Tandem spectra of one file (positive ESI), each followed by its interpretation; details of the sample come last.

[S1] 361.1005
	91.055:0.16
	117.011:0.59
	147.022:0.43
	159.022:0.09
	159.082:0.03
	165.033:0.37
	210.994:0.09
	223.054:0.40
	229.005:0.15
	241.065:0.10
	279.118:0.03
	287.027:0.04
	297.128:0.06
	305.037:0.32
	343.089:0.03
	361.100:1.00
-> Probably not a sample metabolite as such: calcium adduct ion, CaC17H21O6+. Estimated probability 0.58. It comes off at 65.7 min.

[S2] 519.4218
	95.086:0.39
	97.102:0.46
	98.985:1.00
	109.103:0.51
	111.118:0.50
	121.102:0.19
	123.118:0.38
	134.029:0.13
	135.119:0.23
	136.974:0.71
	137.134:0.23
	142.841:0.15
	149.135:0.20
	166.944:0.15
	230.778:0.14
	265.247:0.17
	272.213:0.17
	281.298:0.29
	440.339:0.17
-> Small ions: 137.134 C10H17+, 135.119 C10H15+, 123.118 C9H15+, 121.102 C9H13+, 111.118 C8H15+, 109.103 C8H13+, 97.102 C7H13+, 95.086 C7H11+. No confident formula. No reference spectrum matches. It comes off at 65.7 min.

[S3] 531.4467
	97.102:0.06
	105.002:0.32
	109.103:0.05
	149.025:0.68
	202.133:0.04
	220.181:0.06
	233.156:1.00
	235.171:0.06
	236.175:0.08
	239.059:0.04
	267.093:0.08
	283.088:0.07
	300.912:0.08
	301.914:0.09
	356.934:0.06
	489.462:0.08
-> Small ions: 97.102 C7H13+. Ranked ion formulas (unconfirmed): C31H63O4S+ (44% of fragment height). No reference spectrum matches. It comes off at 65.7 min.

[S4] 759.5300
	116.968:0.04
	149.047:0.06 "C5H9O5+"
	184.075:0.90 "C5H15NO4P+"
	185.079:0.10
	195.038:0.10
	299.064:0.12
	314.309:1.00 "C19H40NO2+"
	356.073:0.06
	359.032:0.06
	360.032:0.07
	415.042:0.06
-> Likely the lipid PC 32:4;O (C40H72NO9P, [M+NH4]+). Estimated probability 0.76. It comes off at 66.4 min.

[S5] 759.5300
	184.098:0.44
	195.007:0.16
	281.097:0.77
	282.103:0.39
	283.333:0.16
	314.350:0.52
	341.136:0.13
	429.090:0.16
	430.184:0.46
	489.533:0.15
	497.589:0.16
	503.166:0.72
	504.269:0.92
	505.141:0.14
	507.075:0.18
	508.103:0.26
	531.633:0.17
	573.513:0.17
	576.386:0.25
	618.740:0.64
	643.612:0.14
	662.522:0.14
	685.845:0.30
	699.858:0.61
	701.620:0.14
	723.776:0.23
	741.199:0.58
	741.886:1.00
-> Ion formula probably C40H76N2O9P+. This scan alone may not settle the call. It comes off at 66.4 min.

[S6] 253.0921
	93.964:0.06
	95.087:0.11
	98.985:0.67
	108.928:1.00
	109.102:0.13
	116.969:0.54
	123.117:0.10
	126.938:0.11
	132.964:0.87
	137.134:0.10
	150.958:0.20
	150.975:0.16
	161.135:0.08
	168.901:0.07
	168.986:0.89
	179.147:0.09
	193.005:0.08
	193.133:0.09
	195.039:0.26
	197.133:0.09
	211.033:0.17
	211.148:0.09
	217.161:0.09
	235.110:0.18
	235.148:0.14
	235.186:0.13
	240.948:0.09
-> Small ions: 109.102 C8H13+, 95.087 C7H11+. No confident formula. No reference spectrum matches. It comes off at 66.6 min.

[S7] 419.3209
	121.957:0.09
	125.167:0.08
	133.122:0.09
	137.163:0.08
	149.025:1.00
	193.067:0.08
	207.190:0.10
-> Small ions: 149.025 C8H5O3+. Ranked ion formulas (unconfirmed): C23H47O4S+ (47% of fragment height). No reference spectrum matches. It comes off at 66.8 min.

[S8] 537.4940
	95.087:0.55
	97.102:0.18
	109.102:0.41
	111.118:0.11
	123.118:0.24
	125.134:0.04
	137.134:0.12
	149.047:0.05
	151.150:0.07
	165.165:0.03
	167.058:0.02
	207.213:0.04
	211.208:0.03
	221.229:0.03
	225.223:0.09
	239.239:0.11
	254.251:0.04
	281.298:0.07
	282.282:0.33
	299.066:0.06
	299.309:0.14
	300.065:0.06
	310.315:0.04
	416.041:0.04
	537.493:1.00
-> Small ions: 165.165 C12H21+, 151.150 C11H19+, 149.047 C5H9O5+, 137.134 C10H17+, 125.134 C9H17+, 123.118 C9H15+, 111.118 C8H15+, 109.102 C8H13+, 97.102 C7H13+, 95.087 C7H11+. No confident formula. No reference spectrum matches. It comes off at 66.8 min.

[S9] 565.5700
	281.298:0.43 "C18H37N2+"
	282.282:0.83 "C18H36NO+"
	299.309:1.00 "C18H39N2O+"
	309.330:0.42 "C20H41N2+"
	310.314:0.86 "C20H40NO+"
	327.341:0.95 "C20H43N2O+"
	565.573:0.35 "C36H73N2O2+ precursor"
-> [M+H]+ of C36H72N2O2; probably N-[2-(hexadecanoylamino)ethyl]octadecanamide, CCCCCCCCCCCCCCCCCC(=O)NCCNC(=O)CCCCCCCCCCCCCCC or a near isomer. Class: Fatty Acyls. Estimated probability 0.72. It comes off at 67.1 min.
Candidates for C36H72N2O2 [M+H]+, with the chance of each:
- N-[2-(hexadecanoylamino)ethyl]octadecanamide, CCCCCCCCCCCCCCCCCC(=O)NCCNC(=O)CCCCCCCCCCCCCCC: 0.72
- other: 0.28

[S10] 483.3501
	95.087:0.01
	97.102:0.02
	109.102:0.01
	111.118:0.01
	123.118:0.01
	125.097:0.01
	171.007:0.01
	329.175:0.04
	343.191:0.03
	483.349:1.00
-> Small ions: 123.118 C9H15+, 111.118 C8H15+, 109.102 C8H13+, 97.102 C7H13+, 95.087 C7H11+. No confident formula. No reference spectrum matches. It comes off at 67.2 min.

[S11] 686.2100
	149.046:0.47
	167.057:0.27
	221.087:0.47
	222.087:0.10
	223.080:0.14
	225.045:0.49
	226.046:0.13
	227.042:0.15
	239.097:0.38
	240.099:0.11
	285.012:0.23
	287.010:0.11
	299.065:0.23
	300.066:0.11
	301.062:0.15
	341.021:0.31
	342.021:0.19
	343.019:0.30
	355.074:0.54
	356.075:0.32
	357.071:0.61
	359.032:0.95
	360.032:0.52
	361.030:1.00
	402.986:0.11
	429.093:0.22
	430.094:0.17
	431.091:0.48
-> Reads as siloxane background ion. Estimated probability 0.95. It comes off at 67.4 min.

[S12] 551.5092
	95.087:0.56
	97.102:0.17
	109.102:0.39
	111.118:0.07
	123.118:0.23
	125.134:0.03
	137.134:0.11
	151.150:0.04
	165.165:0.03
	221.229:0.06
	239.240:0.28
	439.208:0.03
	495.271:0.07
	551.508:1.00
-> Small ions: 151.150 C11H19+, 137.134 C10H17+, 125.134 C9H17+, 123.118 C9H15+, 111.118 C8H15+, 109.102 C8H13+, 97.102 C7H13+, 95.087 C7H11+. No confident formula. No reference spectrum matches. It comes off at 67.7 min.

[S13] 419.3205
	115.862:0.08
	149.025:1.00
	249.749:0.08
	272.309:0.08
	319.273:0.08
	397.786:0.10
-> Ranked ion formulas (unconfirmed): C23H47O4S+ (41% of fragment height). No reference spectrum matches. It comes off at 67.8 min.

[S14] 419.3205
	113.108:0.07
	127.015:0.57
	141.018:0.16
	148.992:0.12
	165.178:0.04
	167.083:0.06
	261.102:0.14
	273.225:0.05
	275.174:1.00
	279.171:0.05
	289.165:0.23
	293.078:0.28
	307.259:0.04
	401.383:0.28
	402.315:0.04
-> Small ions: 167.083 C8H11N2O2+, 113.108 C6H13N2+. No confident formula. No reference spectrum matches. It comes off at 67.8 min.

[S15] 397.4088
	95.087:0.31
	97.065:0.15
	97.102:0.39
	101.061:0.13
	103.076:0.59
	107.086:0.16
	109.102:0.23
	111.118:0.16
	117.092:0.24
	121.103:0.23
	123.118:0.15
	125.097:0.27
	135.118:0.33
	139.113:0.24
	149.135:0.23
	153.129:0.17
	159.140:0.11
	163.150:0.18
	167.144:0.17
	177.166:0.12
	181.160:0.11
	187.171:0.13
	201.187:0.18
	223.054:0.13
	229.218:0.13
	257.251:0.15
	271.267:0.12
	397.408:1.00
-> Small ions: 167.144 C11H19O+, 163.150 C12H19+, 159.140 C9H19O2+, 153.129 C10H17O+, 149.135 C11H17+, 139.113 C9H15O+, 135.118 C10H15+, 125.097 C8H13O+, 123.118 C9H15+, 121.103 C9H13+, 117.092 C6H13O2+, 111.118 C8H15+, 109.102 C8H13+, 107.086 C8H11+, 103.076 C5H11O2+, 101.061 C5H9O2+, 97.102 C7H13+, 97.065 C6H9O+, 95.087 C7H11+. No confident formula. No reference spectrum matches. It comes off at 68.1 min.

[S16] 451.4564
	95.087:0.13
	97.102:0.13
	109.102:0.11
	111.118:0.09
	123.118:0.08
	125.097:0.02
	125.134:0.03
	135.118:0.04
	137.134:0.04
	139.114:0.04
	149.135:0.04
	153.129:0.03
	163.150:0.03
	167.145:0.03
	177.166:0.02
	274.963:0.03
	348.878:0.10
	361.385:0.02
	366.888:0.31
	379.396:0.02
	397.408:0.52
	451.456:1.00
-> Small ions: 167.145 C11H19O+, 163.150 C12H19+, 153.129 C10H17O+, 139.114 C9H15O+, 137.134 C10H17+, 135.118 C10H15+, 125.134 C9H17+, 123.118 C9H15+, 111.118 C8H15+, 109.102 C8H13+, 97.102 C7H13+, 95.087 C7H11+. No confident formula. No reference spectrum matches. It comes off at 68.1 min.

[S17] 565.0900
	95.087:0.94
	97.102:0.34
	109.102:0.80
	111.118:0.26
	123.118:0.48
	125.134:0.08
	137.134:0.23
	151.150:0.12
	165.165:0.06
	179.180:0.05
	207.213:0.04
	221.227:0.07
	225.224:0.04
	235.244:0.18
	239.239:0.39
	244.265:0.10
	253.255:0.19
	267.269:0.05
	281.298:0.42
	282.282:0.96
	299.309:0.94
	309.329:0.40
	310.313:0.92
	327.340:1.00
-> Small ions: 165.165 C12H21+, 151.150 C11H19+, 137.134 C10H17+, 125.134 C9H17+, 123.118 C9H15+, 111.118 C8H15+, 109.102 C8H13+, 97.102 C7H13+, 95.087 C7H11+. No confident formula. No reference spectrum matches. It comes off at 68.2 min.

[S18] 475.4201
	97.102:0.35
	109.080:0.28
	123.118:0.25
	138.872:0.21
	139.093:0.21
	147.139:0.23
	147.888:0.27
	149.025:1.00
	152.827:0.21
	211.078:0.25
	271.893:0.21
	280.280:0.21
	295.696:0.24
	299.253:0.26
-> Small ions: 149.025 C8H5O3+, 123.118 C9H15+, 97.102 C7H13+. No confident formula. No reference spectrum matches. It comes off at 68.3 min.

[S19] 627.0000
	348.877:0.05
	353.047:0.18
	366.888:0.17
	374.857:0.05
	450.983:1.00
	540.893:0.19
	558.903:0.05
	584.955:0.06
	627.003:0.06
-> Reads as inorganic or metal-containing ion. Estimated probability 0.80. It comes off at 68.8 min.

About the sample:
Species: Mus musculus
MS platform: LTQ Orbitrap Velos
Preparation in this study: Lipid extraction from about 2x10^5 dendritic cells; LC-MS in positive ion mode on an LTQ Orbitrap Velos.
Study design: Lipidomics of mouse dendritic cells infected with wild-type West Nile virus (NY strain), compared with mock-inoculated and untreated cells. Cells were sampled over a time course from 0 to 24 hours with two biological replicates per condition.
Sample metadata: method: lipidomics, positive mode, LTQ Orbitrap Velos; time: 8 h; treatment: West Nile virus wild type (WNV-NY); material: dendritic cells
Title: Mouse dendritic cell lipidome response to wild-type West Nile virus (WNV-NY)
